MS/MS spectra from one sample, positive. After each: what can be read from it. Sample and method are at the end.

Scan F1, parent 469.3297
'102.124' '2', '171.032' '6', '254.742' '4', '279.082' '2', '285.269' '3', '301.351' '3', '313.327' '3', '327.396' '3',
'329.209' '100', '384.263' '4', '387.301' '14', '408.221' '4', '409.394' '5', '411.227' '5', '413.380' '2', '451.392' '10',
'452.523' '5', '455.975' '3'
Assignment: Best ion formula, uncertain: C28H46NaO4+. tR 24.0 min.
Peak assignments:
329.209 C19H30NaO3+

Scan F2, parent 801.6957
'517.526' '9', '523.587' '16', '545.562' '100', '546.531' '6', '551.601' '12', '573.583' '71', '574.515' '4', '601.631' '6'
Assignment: Composition C49H94NaO6+; not identified further. This scan alone may not settle the call. tR 27.9 min.

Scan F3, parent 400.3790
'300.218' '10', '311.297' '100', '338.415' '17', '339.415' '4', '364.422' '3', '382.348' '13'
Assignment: Best ion formula, uncertain: C24H50NO3+. This scan alone may not settle the call. tR 10.9 min.

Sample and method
Sample origin: Homo sapiens
Mass spectrometer: LTQ Orbitrap Velos
Study design: Lipidomics of human HEK293T cells to see how SARS-CoV-2 changes host lipids. Cells were either infected with SARS-CoV-2 or mock-infected, or transfected with individual viral proteins or an empty vector control.
Sample metadata: time: 48 h; treatment: viral protein orf8 plasmid; material: cells; strain: HEK293T
Project: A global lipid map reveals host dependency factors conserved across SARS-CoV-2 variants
